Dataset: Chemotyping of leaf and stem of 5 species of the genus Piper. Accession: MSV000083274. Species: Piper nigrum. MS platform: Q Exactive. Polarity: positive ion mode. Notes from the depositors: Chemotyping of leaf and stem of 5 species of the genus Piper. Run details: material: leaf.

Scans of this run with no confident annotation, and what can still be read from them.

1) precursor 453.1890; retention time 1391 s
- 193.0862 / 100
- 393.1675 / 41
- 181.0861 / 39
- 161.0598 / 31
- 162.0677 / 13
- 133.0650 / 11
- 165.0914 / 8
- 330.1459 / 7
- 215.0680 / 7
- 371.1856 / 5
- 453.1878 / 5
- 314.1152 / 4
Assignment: Neutral losses: C2H4O2 to 393.1675. [M+Na]+ of C24H30O7; probably C=CCc1cc(OC)c(OC(C)C(OC(C)=O)c2ccc(OC)c(OC)c2)c(OC)c1 or a near isomer. Estimated probability 0.87.
Possible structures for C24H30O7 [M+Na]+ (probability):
C=CCc1cc(OC)c(OC(C)C(OC(C)=O)c2ccc(OC)c(OC)c2)c(OC)c1: 6%
C=CCc1ccc(OC)c(OC(C)C(OC(C)=O)c2ccc(OC)c(OC)c2)c1OC: 6%
C=CCc1cc(OC)c(OC)cc1OC(C)C(OC(C)=O)c1ccc(OC)c(OC)c1: 5%
none of these: 83%

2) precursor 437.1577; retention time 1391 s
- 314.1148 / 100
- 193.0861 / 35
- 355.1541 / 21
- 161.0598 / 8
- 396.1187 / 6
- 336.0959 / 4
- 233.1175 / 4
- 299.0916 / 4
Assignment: Unknown.

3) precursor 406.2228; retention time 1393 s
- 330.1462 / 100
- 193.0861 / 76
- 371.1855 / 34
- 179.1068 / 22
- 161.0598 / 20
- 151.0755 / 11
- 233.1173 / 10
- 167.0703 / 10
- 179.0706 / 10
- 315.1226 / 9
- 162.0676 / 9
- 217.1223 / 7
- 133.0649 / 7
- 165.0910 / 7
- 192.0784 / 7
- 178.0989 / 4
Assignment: Neutral losses: H2O + NH3 to 371.1855. Tentatively C=CCc1cc(OC)c(OC(C)C(O)c2ccc(OC)c(OC)c2)c(OC)c1 or a related isomer (C22H28O6, [M+NH4]+). Estimated probability 0.50.

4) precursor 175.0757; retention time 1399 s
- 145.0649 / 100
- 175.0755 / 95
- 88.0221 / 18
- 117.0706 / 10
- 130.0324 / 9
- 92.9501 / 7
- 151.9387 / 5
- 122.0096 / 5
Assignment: Neutral losses: CH2O to 145.0649. Ion C11H11O2+, likely [M+H]+ of C11H10O2; structure open. Estimated probability 0.87.

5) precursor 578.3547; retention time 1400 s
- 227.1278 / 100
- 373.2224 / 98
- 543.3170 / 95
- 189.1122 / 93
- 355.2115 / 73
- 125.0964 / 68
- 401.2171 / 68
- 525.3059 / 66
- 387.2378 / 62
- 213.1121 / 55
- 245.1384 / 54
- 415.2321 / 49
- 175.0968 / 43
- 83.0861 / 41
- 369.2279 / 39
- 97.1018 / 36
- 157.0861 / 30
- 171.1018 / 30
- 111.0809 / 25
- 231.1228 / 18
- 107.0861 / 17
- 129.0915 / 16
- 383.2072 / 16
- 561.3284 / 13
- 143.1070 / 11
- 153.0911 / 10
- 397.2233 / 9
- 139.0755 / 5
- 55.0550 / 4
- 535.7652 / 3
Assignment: Neutral losses: NH3 to 561.3284, H2O + NH3 to 543.3170. Fragments: 543.3170 C28H47O10+, 373.2224 C19H33O7+, 355.2115 C19H31O6+, 227.1278 C12H19O4+, 189.1122 C9H17O4+, 125.0964 C8H13O+. Best ion formula, uncertain: C28H52NO11+.

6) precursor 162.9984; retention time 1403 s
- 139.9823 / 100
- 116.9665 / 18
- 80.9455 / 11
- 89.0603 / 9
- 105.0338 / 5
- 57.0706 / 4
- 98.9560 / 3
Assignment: Likely inorganic or metal-containing ion. Estimated probability 0.80.

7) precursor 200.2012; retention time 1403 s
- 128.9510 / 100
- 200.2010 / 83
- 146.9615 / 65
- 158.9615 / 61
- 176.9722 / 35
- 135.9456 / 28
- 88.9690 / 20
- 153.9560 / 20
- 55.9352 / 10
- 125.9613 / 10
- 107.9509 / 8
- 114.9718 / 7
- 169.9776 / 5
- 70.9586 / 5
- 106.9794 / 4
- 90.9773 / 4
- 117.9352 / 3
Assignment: Best ion formula, uncertain: C12H26NO+. Much of the strong signal is not assigned to this ion.

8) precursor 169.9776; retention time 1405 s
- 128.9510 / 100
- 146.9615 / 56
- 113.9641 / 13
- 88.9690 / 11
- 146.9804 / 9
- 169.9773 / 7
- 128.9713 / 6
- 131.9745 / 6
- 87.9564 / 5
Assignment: Likely inorganic or metal-containing ion. Estimated probability 0.80.

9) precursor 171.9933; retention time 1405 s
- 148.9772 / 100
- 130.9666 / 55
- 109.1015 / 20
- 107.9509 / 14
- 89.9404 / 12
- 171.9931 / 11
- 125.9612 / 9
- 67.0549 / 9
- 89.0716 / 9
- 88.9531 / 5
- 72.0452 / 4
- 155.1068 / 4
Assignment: Likely inorganic or metal-containing ion. Estimated probability 0.80.

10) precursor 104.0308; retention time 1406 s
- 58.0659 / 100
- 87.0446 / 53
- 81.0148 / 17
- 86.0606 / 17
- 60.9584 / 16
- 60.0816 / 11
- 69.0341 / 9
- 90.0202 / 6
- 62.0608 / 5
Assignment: No confident match or formula.

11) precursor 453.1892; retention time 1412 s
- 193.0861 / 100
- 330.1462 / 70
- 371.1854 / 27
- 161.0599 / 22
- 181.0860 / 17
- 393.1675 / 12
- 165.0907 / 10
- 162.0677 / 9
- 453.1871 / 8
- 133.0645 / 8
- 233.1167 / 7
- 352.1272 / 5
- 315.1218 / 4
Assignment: Neutral losses: C2H4O2 to 393.1675. Ion C24H30NaO7+, likely [M+Na]+ of C24H30O7; structure open. Estimated probability 0.95.
Possible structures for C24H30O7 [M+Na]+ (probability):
Piperkadsin b, C=CCC1(C(C)C(OC(C)=O)c2ccc(OC)c(OC)c2)C=C(OC)C(OC)=CC1=O: 19%
C=CCc1cc(OC)c(OC)cc1OC(C)C(OC(C)=O)c1ccc(OC)c(OC)c1: 15%
C=CCc1ccc(OC)c(OC(C)C(OC(C)=O)c2ccc(OC)c(OC)c2)c1OC: 4%
none of these: 62%

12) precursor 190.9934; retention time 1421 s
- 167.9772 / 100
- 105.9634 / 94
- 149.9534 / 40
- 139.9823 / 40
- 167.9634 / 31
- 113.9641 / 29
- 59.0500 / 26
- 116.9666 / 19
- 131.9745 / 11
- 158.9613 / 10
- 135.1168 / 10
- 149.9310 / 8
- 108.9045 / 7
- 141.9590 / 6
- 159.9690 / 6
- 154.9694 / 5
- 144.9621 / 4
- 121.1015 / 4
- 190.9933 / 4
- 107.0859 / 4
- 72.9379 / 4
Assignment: Likely inorganic or metal-containing ion. Estimated probability 0.80.

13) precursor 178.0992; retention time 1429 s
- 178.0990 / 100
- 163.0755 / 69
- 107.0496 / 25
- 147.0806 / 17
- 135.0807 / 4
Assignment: Small ions: 135.0807 C9H11O+, 107.0496 C7H7O+.

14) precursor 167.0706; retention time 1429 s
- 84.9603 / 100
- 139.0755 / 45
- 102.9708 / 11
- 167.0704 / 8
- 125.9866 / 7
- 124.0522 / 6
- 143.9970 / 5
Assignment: Neutral losses: CO to 139.0755. Best ion formula, uncertain: C9H11O3+. Much of the strong signal is not assigned to this ion.

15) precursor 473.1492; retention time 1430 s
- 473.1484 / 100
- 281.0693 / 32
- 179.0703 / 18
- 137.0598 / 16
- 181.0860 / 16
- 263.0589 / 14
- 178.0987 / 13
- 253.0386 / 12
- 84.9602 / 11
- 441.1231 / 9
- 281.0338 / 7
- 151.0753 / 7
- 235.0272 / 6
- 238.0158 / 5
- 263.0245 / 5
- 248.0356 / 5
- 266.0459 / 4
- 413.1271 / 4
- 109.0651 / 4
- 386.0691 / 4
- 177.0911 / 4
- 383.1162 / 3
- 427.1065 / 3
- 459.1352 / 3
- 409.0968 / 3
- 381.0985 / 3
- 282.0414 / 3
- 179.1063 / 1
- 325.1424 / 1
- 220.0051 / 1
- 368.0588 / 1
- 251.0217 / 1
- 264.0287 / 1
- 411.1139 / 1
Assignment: Neutral losses: CH4O to 441.1231, C2H6O to 427.1065, C2H4O2 to 413.1271. Small ions: 109.0651 C7H9O+.
